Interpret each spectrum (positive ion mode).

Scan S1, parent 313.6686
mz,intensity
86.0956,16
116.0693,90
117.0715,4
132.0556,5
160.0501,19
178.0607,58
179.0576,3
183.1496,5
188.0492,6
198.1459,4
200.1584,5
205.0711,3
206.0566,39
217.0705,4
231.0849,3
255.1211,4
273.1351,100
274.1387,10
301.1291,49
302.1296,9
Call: By mass alone: 86.0956 C5H12N+. Often a marker: 86.0956 (leucine or isoleucine immonium); isomers are possible. No confident formula. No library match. RT 3.2 min.

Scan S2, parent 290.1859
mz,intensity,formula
110.0693,3,C5H8N3+ (C11H16O2 lost)
135.0537,3,C7H7N2O+ (C9H17NO lost)
148.0437,2,
148.0883,8,
164.0790,5,
168.0556,5,
176.0820,8,
178.1374,3,
204.0764,10,C10H10N3O2+ (C6H14 lost)
205.0887,8,
206.0863,2,
206.1284,2,
208.1439,2,
218.1526,2,
223.1583,3,
242.1732,3,
247.1309,9,
248.1386,56,C13H18N3O2+ (C3H6 lost)
249.1409,6,
262.1932,4,
288.1704,4,
290.1852,100,C16H24N3O2+ (precursor)
Call: Likely formula C16H23N3O2 ([M+H]+, ion C16H24N3O2+). RT 3.2 min.

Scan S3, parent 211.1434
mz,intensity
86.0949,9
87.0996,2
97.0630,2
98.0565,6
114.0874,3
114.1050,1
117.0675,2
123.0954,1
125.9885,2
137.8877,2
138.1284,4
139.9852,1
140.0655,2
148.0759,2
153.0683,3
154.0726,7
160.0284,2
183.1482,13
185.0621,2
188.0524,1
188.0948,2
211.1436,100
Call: [M+H]+ of C11H18N2O2; a weak lead is Cyclo(proline-leucine), CC(C)CC1NC(=O)C2CCCN2C1=O or something close to it. RT 3.2 min.

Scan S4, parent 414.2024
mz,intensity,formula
86.0937,20,
116.0678,12,
120.0769,11,C3H10N3O2+
130.0647,18,C9H8N+
138.1260,13,C9H16N+
143.0712,11,
170.0568,18,
188.0686,11,C11H10NO2+
215.0855,17,C17H11+ (C5H17N3O5 lost)
229.1297,10,
230.1086,11,
230.1561,15,
247.1396,26,
255.0697,13,
255.1231,12,
299.1231,10,
323.1766,12,
352.1953,15,
367.1641,10,C21H23N2O4+ (CH5NO lost)
368.1977,18,
386.2083,39,
414.2022,100,C22H28N3O5+ (precursor)
Call: Ion formula probably C22H28N3O5+. A better scan would help confirm this. RT 3.3 min.

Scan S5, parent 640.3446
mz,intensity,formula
86.0931,6,
116.0693,19,C5H10NO2+
174.0657,20,C9H8N3O+
183.1480,39,C10H19N2O+
192.0768,65,
193.0778,9,
202.0605,12,C10H8N3O2+
211.1428,50,C11H19N2O2+
212.1494,7,C9H18N5O+
220.0705,45,C10H10N3O3+
229.1513,15,
287.1496,100,
288.1537,12,
315.1435,46,
316.1504,12,
326.2076,59,
327.2105,15,
360.1903,11,
412.1981,48,C21H26N5O4+
413.2026,13,
525.2808,10,
526.2790,5,
Call: Likely formula C32H45N7O7 ([M+H]+, ion C32H46N7O7+). RT 3.3 min.

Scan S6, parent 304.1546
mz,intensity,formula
115.0550,4,
117.0626,4,
119.0687,4,C5H11O3+ (C12H11NO lost)
153.1022,4,
156.0767,3,
158.0948,4,C11H12N+ (C6H10O4 lost)
171.0682,13,
174.0924,6,
181.1703,11,
186.0911,7,C12H12NO+ (C5H10O3 lost)
188.0706,5,C11H10NO2+ (C6H12O2 lost)
188.1414,13,C13H18N+ (C4H4O4 lost)
207.1521,3,
209.1619,5,
230.0812,100,C13H12NO3+ (C4H10O lost)
231.0852,14,
234.1459,11,C14H20NO2+ (C3H2O2 lost)
258.1512,11,
286.1451,46,
287.1460,6,
302.1497,6,
304.1546,21,C17H22NO4+ (precursor)
Call: The ion is C17H22NO4+. A better scan would help confirm this. RT 3.3 min.
Structure candidates for C17H21NO4 [M+H]+, most likely first: Hydromorphinol, CN1CCC23c4c5ccc(O)c4OC2C(O)CCC3(O)C1C5 (18%) | Cc1c(C=O)c2cc(C(C)(C)C)cc(C(=O)O)c2n1CCO (4%) | COc1ccc(N=CC2=C(O)CC(C)(C)CC2=O)cc1OC (3%) | not listed (75%)

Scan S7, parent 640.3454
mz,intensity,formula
116.0666,15,
146.0717,8,
154.1215,14,C9H16NO+
174.0654,20,C9H8N3O+
183.1483,51,C10H19N2O+
184.1495,9,
192.0769,88,
202.0598,13,C10H8N3O2+
211.1430,32,C11H19N2O2+
215.1420,8,C15H19O+
220.0722,55,
229.1539,23,C11H21N2O3+
230.1186,8,
287.1507,100,C20H19N2+
288.1528,20,
315.1443,36,C16H19N4O3+
316.1484,8,
326.2064,58,
360.1934,29,
412.1990,69,
413.2022,9,
525.2844,14,
Call: Likely formula C32H45N7O7 ([M+H]+, ion C32H46N7O7+). Likely class: Carboxylic acids and derivatives. RT 3.3 min.

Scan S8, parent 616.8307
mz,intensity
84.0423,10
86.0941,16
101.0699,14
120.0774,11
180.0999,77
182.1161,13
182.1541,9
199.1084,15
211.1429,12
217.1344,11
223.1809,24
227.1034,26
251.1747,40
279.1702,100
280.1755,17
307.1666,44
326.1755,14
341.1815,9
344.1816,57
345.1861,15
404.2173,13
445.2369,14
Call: By mass alone: 101.0699 C4H9N2O+. No confident formula. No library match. RT 3.3 min.

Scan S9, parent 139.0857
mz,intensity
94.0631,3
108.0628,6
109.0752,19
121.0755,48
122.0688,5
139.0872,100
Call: Neutral losses: H2O to 121.0755, CH2O to 109.0752. Candidate ion formulas, none certain: C7H11N2O+ (73% of fragment height). Top candidate: [M+H]+ of C7H10N2O. If C7H11N2O+: main product ions: 121.0755 C7H9N2+, 109.0752 C6H9N2+, 94.0631 C6H8N+. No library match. RT 3.4 min.

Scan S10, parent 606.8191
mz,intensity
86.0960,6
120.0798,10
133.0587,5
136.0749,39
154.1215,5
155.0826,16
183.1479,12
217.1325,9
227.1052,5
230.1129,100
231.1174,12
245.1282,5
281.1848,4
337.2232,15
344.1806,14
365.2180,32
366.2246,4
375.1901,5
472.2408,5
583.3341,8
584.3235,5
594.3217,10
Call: By mass alone: 120.0798 C8H10N+, 86.0960 C5H12N+. No confident formula. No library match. RT 3.4 min.

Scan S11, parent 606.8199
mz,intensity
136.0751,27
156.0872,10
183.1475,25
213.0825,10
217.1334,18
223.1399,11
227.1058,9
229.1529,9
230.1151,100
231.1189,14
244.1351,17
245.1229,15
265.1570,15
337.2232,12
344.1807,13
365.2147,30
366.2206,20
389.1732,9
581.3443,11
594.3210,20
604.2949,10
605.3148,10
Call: No confident formula. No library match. RT 3.4 min.

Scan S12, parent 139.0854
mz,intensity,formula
80.0471,3,
95.0571,3,
105.0129,2,
108.0661,3,
109.0585,2,
109.0757,14,C6H9N2+ (CH2O lost)
120.0444,2,
121.0746,41,C7H9N2+ (H2O lost)
122.0607,4,
137.1016,1,
139.0856,100,C7H11N2O+ (precursor)
Call: Likely formula C7H10N2O ([M+H]+, ion C7H11N2O+). RT 3.4 min.
Structure candidates for C7H10N2O [M+H]+, most likely first: 2-(3-methylpyrazin-2-yl)ethanol, Cc1nccnc1CCO (23%) | 2-(6-methylpyrazin-2-yl)ethanol, Cc1cncc(CCO)n1 (21%) | 2-(5-methylpyrazin-2-yl)ethanol, Cc1cnc(CCO)cn1 (5%) | 3-(2-methyl-1H-imidazol-5-yl)prop-2-en-1-ol, Cc1ncc(C=CCO)[nH]1 (3%) | not listed (48%)

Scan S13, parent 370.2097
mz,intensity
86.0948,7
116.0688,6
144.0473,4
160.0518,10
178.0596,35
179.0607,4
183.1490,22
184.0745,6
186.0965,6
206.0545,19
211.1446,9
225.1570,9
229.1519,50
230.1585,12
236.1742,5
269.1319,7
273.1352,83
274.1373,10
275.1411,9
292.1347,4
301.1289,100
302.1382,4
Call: By mass alone: 116.0688 C5H10NO2+, 86.0948 C5H12N+. No confident formula. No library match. RT 3.4 min.

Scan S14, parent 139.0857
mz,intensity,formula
93.0294,2,
94.0628,2,
95.0626,3,
107.0540,2,
108.0629,2,
109.0747,8,C6H9N2+ (CH2O lost)
110.0850,2,
112.0749,2,C6H10NO+ (HCN lost)
120.0470,2,
121.0741,20,C7H9N2+ (H2O lost)
122.0669,5,
123.0729,2,
125.0612,2,
139.0851,100,C7H11N2O+ (precursor)
Call: Likely formula C7H10N2O ([M+H]+, ion C7H11N2O+). A better scan would help confirm this. RT 3.4 min.

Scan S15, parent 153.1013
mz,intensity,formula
84.0775,4,
86.0970,5,C5H12N+ (C3HNO lost)
97.0986,5,
99.0388,3,
110.0558,3,
111.9646,3,
120.0676,5,
121.0681,6,
122.0829,11,
123.0902,11,C7H11N2+ (CH2O lost)
124.0402,4,
125.0576,4,
135.0900,39,C8H11N2+ (H2O lost)
136.0970,5,
138.0750,4,
151.0336,5,
153.1015,100,C8H13N2O+ (precursor)
Call: Likely formula C8H12N2O ([M+H]+, ion C8H13N2O+). RT 3.4 min.
Structure candidates for C8H12N2O [M+H]+, most likely first: CCc1nc(CO)cnc1C (in silico) (4%) | CCc1cnc(CCO)cn1 (in silico) (4%) | Cc1cnc(CCO)c(C)n1 (in silico) (3%) | not listed (89%)

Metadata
Sample origin: Enterococcus hirae
Instrument: maXis 4G
Extract: solid-phase extraction, methanol eluate
Medium: tryptic soy broth
Material: culture supernatant
Project: AMG Bloom Attack
Repository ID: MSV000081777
